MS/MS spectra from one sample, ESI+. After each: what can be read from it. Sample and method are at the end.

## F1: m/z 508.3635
strong (>30%): 508.3620 [precursor] 449.2899 [C26H41O6+]
medium (5-30%): 451.2974 450.2938
weak (<5%): 413.2668
ID: Tentative composition C29H50NO6+. This scan alone may not settle the call. It comes off at 4.0 min.

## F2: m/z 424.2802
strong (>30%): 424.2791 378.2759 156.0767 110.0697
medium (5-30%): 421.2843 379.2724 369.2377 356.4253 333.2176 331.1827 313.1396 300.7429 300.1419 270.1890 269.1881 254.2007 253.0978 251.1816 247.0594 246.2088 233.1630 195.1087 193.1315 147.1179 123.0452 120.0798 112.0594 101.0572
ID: C22H38N3O5+; most likely C22H37N3O5 as [M+H]+. No structure assigned. It comes off at 4.0 min.

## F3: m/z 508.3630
strong (>30%): 508.3613 [precursor] 449.2887 [C26H41O6+]
medium (5-30%): 450.2898
weak (<5%): 413.2645 395.2542
ID: Tentative composition C29H50NO6+. This scan alone may not settle the call. It comes off at 4.0 min.

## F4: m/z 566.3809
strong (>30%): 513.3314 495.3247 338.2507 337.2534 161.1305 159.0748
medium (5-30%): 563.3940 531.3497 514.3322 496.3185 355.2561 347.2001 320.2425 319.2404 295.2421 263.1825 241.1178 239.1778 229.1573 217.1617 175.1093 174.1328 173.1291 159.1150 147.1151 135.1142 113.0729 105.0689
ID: Tentative composition C30H52N3O7+. This scan alone may not settle the call. It comes off at 4.2 min.

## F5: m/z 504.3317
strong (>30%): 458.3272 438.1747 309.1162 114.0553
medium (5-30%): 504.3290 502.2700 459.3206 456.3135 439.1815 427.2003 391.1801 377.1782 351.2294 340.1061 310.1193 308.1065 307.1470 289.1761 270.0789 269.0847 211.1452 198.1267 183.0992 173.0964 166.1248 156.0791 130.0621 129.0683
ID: Tentative composition C29H46NO6+. It comes off at 4.2 min.

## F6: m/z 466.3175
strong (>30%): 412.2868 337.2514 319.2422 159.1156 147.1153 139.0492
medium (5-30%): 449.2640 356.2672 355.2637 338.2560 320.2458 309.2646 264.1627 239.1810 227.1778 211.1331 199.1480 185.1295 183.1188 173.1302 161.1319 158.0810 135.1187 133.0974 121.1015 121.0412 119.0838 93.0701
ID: The ion is C26H44NO6+. This scan alone may not settle the call. It comes off at 4.4 min.

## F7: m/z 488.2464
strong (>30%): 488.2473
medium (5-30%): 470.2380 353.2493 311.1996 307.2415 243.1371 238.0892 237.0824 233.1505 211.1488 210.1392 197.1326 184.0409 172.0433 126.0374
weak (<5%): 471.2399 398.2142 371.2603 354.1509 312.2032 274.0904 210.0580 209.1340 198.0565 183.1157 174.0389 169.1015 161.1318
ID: Fragments with one fitting formula: 169.1015 C13H13+, 161.1318 C12H17+. It comes off at 4.4 min.

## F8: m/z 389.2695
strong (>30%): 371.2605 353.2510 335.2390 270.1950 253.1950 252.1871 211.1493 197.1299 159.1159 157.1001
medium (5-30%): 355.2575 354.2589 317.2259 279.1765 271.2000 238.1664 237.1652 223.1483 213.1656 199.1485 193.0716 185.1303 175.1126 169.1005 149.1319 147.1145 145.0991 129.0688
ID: The ion is C24H37O4+. It comes off at 4.4 min.

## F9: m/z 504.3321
strong (>30%): 371.2581 [C24H35O3+] 353.2484 [C24H33O2+] 114.0548 [C5H8NO2+]
medium (5-30%): 504.3334 [precursor] 458.3260 [C28H44NO4+] 424.3050 [C24H42NO5+] 372.2594 354.2524 335.2367 159.1152
weak (<5%): 502.3144 459.3285 441.3123 389.2645 336.2396 277.1967 259.1667 229.1550 225.1641 211.1502 145.1009 [C11H13+]
ID: The ion is C29H46NO6+. This scan alone may not settle the call. It comes off at 4.5 min.
Candidates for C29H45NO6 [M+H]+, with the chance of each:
  C#CCC(NC(=O)CCC(C)C1CCC2C3C(O)CC4CC(O)CCC4(C)C3CC(O)C12C)C(=O)O: 0.12
  something else: 0.88

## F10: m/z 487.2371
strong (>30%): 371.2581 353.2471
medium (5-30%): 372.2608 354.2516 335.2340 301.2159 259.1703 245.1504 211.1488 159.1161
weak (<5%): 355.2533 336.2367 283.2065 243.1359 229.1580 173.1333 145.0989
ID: C24H39O8S+; most likely C24H38O8S as [M+H]+. No structure assigned. It comes off at 4.5 min.

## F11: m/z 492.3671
strong (>30%): 492.3680 [precursor] 433.2953 [C26H41O5+]
medium (5-30%): 434.2998 397.2752 371.2561
weak (<5%): 435.3015 415.2859 373.2690 335.2372 301.2106 147.1113 130.0849 95.0857 [C7H11+]
ID: Tentative composition C29H50NO5+. This scan alone may not settle the call. It comes off at 4.6 min.

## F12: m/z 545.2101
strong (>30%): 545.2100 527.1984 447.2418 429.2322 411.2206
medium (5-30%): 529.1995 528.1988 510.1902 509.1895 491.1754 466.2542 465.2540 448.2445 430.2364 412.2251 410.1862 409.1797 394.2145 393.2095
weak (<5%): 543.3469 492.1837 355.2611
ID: Precursor loses H2O to 527.1984, 2 H2O to 509.1895, SO3 to 465.2540. It comes off at 4.6 min.

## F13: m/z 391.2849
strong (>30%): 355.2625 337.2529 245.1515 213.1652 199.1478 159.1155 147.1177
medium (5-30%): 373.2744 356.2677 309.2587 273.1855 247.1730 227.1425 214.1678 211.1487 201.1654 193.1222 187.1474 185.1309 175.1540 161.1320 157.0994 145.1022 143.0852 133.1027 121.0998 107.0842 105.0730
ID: The ion is C24H39O4+. This scan alone may not settle the call. It comes off at 4.7 min.

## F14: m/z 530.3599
strong (>30%): 530.3585 [precursor] 512.3504 494.3365 [C30H44N3O3+] 156.0769 [C6H10N3O2+] 142.9362
medium (5-30%): 514.3546 514.1926 513.3495 495.3473 448.3293 432.3249 415.2409 414.2607 413.2744 411.2183 401.7599 362.2302 [C21H32NO4+] 362.2084 361.1185 339.2683 [C24H35O+] 337.0404 305.1743 [C18H25O4+] 217.1624 201.1299 157.0742 120.0813 [C8H10N+] 110.0728 83.0846 [C6H11+]
ID: C30H48N3O5+; most likely C30H47N3O5 as [M+H]+. No structure assigned. Class: Steroids and steroid derivatives. It comes off at 4.8 min.

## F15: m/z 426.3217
strong (>30%): 356.2651 355.2634 [C24H35O2+]
medium (5-30%): 374.2813 373.2717 [C24H37O3+] 338.2572 337.2536 [C24H33O+] 319.2373 255.2080 254.2004 247.1663 245.1528 233.1497 225.1622 213.1633 [C16H21+] 199.1495 195.1365 193.1216 [C12H17O2+] 187.1457 185.1345 181.1218 [C11H17O2+] 173.1315 [C13H17+] 161.1306 159.1151 149.1336 147.1176 135.1158 [C10H15+] 121.1009 [C9H13+] 109.0993
ID: C24H44NO5+; most likely C24H40O5 as [M+NH4]+. No structure assigned. Class: Steroids and steroid derivatives. This scan alone may not settle the call. It comes off at 4.9 min.

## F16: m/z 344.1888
strong (>30%): 239.1454 [C14H23OS+]
medium (5-30%): 284.1676 [C15H26NO2S+] 245.1996 241.1453 240.1952 [C14H26NO2+] 240.1503 223.1861 223.1690 [C14H23O2+] 222.1874 139.0201 [C7H7OS+]
weak (<5%): 344.1870 [precursor] 264.1962 252.1746 246.1822 244.1951 241.1978 237.1288 231.1823 226.2178 174.1147 154.1532 154.0318 111.0274 101.0453 96.0432
ID: Tentative composition C17H30NO4S+. It comes off at 5.1 min.

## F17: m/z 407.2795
strong (>30%): 371.2557 [C24H35O3+] 353.2493 335.2368 [C24H31O+] 199.1470 [C15H19+] 189.1254 177.1269 [C12H17O+] 173.1320 [C13H17+] 171.1160 [C13H15+] 159.1157 [C12H15+] 147.1183 135.1160 [C10H15+] 133.1007 [C10H13+]
medium (5-30%): 354.2499 243.1737 [C17H23O+] 229.1597 215.1442 211.1472 [C16H19+] 207.1372 [C13H19O2+] 185.1329 [C14H17+] 175.1114 [C12H15O+] 163.1115 [C11H15O+] 157.1000 [C12H13+] 145.0992 143.0847 [C11H11+] 121.1000 119.0859 [C9H11+] 107.0868 97.0649 [C6H9O+]
ID: The ion is C24H39O5+. Class: Steroids and steroid derivatives. It comes off at 5.1 min.
Candidates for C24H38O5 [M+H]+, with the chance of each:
  7-Ketodeoxycholic acid, CC(CCC(=O)O)C1CCC2C3C(=O)CC4CC(O)CCC4(C)C3CC(O)C12C: 0.04
  CC(CCC(=O)O)C1CCC2C3C(=CC(O)C12C)C1(C)CCC(O)CC1CC3O: 0.04
  CC(CCC(=O)O)C1CCC2C3C(=O)C(O)C4CC(O)CCC4(C)C3CCC12C: 0.03
  something else: 0.89

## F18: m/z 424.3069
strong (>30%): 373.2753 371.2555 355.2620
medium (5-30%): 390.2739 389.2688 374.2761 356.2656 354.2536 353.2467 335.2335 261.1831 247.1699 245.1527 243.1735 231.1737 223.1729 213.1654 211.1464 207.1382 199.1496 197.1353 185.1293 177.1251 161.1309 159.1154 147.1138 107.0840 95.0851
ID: The ion is C24H42NO5+. This scan alone may not settle the call. It comes off at 5.2 min.

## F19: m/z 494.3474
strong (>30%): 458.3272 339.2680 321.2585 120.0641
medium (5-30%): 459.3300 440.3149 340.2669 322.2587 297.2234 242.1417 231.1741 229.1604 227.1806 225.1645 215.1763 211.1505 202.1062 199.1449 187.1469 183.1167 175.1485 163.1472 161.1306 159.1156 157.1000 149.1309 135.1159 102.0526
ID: The ion is C28H48NO6+. This scan alone may not settle the call. It comes off at 5.3 min.

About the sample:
Sample origin: Mus musculus
MS platform: impact
Material: caecum tissue
Extract: methanol-water (1:1)
Health: healthy
Method: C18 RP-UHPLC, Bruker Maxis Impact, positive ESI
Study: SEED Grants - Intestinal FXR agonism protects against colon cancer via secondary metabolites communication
Tags: SEED Grants, Mouse, GNPS, Metabolomics
